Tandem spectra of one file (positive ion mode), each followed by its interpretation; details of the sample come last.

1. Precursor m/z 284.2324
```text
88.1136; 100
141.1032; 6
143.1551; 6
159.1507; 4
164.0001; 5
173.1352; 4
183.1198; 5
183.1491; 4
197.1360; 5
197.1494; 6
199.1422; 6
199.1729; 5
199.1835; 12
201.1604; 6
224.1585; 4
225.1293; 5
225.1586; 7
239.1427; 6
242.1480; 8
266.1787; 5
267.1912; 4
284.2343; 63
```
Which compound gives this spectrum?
Fragments with one fitting formula: 143.1551 C8H19N2+, 141.1032 C7H13N2O+. RT = 670 s

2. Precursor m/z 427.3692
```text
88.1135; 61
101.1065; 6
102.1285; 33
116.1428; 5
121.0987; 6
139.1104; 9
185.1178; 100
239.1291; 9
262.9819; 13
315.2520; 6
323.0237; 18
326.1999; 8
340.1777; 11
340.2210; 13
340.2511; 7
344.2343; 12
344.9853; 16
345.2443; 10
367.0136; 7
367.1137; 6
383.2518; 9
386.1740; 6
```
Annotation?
Fragments with one fitting formula: 116.1428 C7H18N+, 102.1285 C6H16N+, 101.1065 C5H13N2+. RT = 884 s

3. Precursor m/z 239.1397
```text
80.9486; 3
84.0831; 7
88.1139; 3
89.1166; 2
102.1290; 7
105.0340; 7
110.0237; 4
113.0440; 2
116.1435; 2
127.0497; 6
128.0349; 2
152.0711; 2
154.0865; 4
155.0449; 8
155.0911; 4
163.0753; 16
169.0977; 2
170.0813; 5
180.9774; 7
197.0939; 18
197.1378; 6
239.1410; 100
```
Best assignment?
Mass differences fit C3H6 to 197.0939. Fragments with one fitting formula: 155.0449 C6H7N2O3+, 128.0349 C5H6NO3+, 127.0497 C5H7N2O2+, 110.0237 C5H4NO2+, 102.1290 C6H16N+. RT = 952 s

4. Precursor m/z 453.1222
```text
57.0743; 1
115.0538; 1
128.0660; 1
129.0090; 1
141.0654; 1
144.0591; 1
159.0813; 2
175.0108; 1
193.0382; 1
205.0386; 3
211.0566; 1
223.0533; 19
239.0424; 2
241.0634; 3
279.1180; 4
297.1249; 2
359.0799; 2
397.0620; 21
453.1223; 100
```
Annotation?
Mass differences fit C4H8 to 397.0620. Candidate ion formulas, none certain: C22H21N4O5S+ 0.16. RT = 280 s

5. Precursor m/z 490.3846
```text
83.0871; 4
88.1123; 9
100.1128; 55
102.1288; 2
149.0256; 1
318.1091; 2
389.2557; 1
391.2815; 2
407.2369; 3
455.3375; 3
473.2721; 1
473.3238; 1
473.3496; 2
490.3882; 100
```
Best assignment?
Fragments with one fitting formula: 100.1128 C6H14N+, 88.1123 C5H14N+. RT = 981 s

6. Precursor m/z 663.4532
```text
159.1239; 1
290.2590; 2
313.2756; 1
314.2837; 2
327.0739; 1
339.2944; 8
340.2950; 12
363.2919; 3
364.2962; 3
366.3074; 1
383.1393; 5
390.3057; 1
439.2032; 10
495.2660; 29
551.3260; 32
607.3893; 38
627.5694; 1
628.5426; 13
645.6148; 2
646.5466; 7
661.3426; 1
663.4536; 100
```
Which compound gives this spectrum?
[M+H]+ of C42H63O4P, probably Tris(2,4-di-tert-butylphenyl)phosphate, CC(C)(C)c1ccc(OP(=O)(Oc2ccc(C(C)(C)C)cc2C(C)(C)C)Oc2ccc(C(C)(C)C)cc2C(C)(C)C)c(C(C)(C)C)c1. RT = 474 s.
Structure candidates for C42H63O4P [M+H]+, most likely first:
  0.90 Tris(2,4-di-tert-butylphenyl)phosphate, CC(C)(C)c1ccc(OP(=O)(Oc2ccc(C(C)(C)C)cc2C(C)(C)C)Oc2ccc(C(C)(C)C)cc2C(C)(C)C)c(C(C)(C)C)c1
  0.10 something else
Peak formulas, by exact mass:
  663.4536: precursor
  607.3893: C38H56O4P+ (loss of C4H8)
  551.3260: C34H48O4P+
  495.2660: C30H40O4P+
  439.2032: C26H32O4P+
  383.1393: C22H24O4P+

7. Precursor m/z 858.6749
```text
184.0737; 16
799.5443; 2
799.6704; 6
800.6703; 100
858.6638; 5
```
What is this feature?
A weak lead: PC O-44:6, C52H94NO7P, [M+H-H2O]+. RT = 442 s.
Peak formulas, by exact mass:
  800.6703: C50H91NO4P+ (loss of C2H2O2)
  184.0737: C5H15NO4P+

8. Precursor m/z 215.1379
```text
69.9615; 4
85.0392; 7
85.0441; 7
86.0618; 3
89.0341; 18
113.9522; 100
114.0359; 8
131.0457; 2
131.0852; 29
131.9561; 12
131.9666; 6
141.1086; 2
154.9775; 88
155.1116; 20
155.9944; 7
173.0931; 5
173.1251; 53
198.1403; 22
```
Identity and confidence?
Fragments with one fitting formula: 85.0392 C3H5N2O+. RT = 466 s

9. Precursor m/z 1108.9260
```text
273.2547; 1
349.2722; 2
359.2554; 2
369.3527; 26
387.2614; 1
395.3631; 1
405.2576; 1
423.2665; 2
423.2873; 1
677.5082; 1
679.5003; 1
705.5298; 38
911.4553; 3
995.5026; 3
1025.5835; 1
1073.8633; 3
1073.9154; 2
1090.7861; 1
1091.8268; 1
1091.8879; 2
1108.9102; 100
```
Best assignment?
Best ion formula, uncertain: C73H122NO6+. RT = 580 s.
Peak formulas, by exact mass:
  705.5298: C45H71NO5+•
  423.2665: C31H35O+
  369.3527: C27H45+
  349.2722: C22H37O3+

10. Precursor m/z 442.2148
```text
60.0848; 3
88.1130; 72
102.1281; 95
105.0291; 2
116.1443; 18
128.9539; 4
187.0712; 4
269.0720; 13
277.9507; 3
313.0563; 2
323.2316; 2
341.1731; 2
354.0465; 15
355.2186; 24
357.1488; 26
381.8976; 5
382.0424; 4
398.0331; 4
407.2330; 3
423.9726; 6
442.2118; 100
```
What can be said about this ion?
Fragments with one fitting formula: 116.1443 C7H18N+, 102.1281 C6H16N+, 88.1130 C5H14N+. RT = 918 s

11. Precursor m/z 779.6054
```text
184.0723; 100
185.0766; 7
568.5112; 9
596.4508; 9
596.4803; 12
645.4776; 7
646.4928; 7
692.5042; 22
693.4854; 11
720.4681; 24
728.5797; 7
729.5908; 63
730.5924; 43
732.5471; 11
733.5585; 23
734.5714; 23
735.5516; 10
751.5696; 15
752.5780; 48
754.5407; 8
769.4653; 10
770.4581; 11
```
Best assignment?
Best ion formula, uncertain: C45H84N2O6P+. RT = 360 s

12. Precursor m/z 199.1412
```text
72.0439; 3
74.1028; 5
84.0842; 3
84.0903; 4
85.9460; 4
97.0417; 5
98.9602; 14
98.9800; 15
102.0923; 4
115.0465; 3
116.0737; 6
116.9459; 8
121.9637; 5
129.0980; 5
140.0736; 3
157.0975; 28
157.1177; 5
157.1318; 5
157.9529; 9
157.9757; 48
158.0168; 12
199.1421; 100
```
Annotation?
Mass differences fit C2H2O to 157.1318. Fragments with one fitting formula: 102.0923 C5H12NO+. RT = 578 s

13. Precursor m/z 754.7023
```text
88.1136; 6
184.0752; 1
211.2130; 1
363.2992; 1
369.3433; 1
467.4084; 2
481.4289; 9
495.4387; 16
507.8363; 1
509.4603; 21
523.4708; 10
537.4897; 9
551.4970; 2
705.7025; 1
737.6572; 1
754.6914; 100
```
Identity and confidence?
Candidate ion formulas, none certain: C45H92N3O5+ 0.08. RT = 588 s

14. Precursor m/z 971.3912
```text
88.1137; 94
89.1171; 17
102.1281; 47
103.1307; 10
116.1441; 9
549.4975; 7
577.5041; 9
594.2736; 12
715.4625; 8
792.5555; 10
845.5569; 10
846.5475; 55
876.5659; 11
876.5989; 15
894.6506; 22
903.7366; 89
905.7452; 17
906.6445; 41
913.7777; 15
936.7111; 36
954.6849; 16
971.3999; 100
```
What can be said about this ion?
Fragments with one fitting formula: 116.1441 C7H18N+, 102.1281 C6H16N+. RT = 618 s

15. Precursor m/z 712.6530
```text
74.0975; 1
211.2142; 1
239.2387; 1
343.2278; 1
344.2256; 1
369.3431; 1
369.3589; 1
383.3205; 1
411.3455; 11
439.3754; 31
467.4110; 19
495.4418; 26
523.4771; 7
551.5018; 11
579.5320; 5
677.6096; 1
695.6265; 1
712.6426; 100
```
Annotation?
Candidate ion formulas, none certain: C42H86N3O5+ 0.29. RT = 568 s

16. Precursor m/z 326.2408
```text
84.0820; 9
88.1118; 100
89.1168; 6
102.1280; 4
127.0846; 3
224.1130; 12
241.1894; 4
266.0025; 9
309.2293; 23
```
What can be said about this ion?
Fragments with one fitting formula: 88.1118 C5H14N+, 84.0820 C5H10N+. RT = 660 s

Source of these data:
Source: Homo sapiens
Sample metadata: clinical group: scleroderma, high risk, normal pulmonary pressures; method: reversed-phase LC-MS, positive mode, QTOF; material: plasma; treatment: rest
Project: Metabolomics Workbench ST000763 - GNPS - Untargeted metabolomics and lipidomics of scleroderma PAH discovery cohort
